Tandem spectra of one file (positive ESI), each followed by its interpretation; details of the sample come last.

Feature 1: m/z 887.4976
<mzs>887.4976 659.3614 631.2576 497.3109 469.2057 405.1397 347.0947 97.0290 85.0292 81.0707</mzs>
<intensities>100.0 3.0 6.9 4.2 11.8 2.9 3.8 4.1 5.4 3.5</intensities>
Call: Likely formula C43H76O17 ([M+Na]+, ion C43H76NaO17+). Estimated probability 0.74. CE 27.5.
Fragment ions: m/z 887.4976 C43H76NaO17+ (precursor); m/z 659.3614 C31H56NaO13+; m/z 631.2576 C27H44NaO15+; m/z 469.2057 C21H34NaO10+; m/z 405.1397 C17H25O11+; m/z 347.0947 C12H20NaO10+; m/z 97.0290 C5H5O2+; m/z 85.0292 C4H5O2+; m/z 81.0707 C6H9+

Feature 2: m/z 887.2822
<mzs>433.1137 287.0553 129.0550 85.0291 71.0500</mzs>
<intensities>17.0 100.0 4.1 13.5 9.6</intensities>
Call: [M+H]+ of C39H50O23; a weak lead is Astrasikokioside I, CC1OC(OCC2OC(Oc3c(-c4ccc(O)cc4)oc4cc(OC5OC(C)C(O)C(O)C5O)cc(O)c4c3=O)C(OC3OC(C)C(O)C(O)C3O)C(O)C2O)C(O)C(O)C1O or something close to it. Likely class: Flavonoids. Estimated probability 0.53. CE 27.5.
Possible structures for C39H50O23 [M+H]+ (probability): Astrasikokioside I, CC1OC(OCC2OC(Oc3c(-c4ccc(O)cc4)oc4cc(OC5OC(C)C(O)C(O)C5O)cc(O)c4c3=O)C(OC3OC(C)C(O)C(O)C3O)C(O)C2O)C(O)C(O)C1O: 0.27; Kaempferol 3-isorhamninoside-7-rhamnoside, CC1OC(Oc2cc(O)c3c(=O)c(OC4OC(COC5OC(C)C(OC6OC(C)C(O)C(O)C6O)C(O)C5O)C(O)C(O)C4O)c(-c4ccc(O)cc4)oc3c2)C(O)C(O)C1O: 0.07; CC1OC(Oc2cc(O)c3c(=O)c(OC4OC(COC5OC(C)C(O)C(O)C5OC5OC(C)C(O)C(O)C5O)C(O)C(O)C4O)c(-c4ccc(O)cc4)oc3c2)C(O)C(O)C1O: 0.04; other: 0.62
Fragment ions: m/z 433.1137 C21H21O10+; m/z 287.0553 C15H11O6+; m/z 129.0550 C6H9O3+; m/z 85.0291 C4H5O2+; m/z 71.0500 C4H7O+

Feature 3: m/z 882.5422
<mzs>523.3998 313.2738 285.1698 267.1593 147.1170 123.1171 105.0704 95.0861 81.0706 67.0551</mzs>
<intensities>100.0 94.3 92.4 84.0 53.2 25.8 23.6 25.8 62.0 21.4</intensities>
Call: Likely formula C43H76O17 ([M+NH4]+, ion C43H80NO17+). Estimated probability 0.81. CE 27.5.
Fragment ions: m/z 523.3998 C31H55O6+; m/z 313.2738 C19H37O3+; m/z 285.1698 C15H25O5+; m/z 267.1593 C15H23O4+; m/z 147.1170 C11H15+; m/z 123.1171 C9H15+; m/z 105.0704 C8H9+; m/z 95.0861 C7H11+; m/z 81.0706 C6H9+; m/z 67.0551 C5H7+

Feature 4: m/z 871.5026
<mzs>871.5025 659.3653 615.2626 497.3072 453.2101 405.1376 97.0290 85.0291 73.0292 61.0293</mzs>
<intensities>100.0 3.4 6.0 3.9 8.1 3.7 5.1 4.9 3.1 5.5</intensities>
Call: Small ions: 97.0290 C5H5O2+, 85.0291 C4H5O2+, 73.0292 C3H5O2+. CE 27.5.

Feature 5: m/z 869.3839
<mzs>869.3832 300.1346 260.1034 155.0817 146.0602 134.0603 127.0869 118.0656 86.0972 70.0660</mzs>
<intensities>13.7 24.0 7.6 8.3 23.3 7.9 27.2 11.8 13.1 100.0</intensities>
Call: Small ions: 155.0817 C7H11N2O2+, 127.0869 C6H11N2O+, 118.0656 C8H8N+, 86.0972 C5H12N+. CE 27.5.

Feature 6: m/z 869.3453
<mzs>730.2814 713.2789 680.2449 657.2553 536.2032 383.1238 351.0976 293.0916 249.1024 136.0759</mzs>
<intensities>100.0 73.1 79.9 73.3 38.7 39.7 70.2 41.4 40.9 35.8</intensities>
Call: Small ions: 136.0759 C8H10NO+. CE 27.5.

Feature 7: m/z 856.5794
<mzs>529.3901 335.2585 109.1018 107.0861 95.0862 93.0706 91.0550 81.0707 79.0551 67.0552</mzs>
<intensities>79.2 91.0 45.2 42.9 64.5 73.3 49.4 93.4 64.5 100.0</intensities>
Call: Small ions: 109.1018 C8H13+, 107.0861 C8H11+, 95.0862 C7H11+, 93.0706 C7H9+, 91.0550 C7H7+, 81.0707 C6H9+, 79.0551 C6H7+. CE 27.5.

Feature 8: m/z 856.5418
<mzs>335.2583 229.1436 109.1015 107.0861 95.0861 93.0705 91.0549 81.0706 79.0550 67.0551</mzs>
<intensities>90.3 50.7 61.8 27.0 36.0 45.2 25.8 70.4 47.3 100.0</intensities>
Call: Small ions: 109.1015 C8H13+, 107.0861 C8H11+, 95.0861 C7H11+, 93.0705 C7H9+, 91.0549 C7H7+, 81.0706 C6H9+, 79.0550 C6H7+. CE 27.5.

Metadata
Species named by the depositors: Euonymus alatus
Instrument: Q Exactive
Dataset: Reference metabolome of Euonymus alatus, several tissues, redundant spectra removed
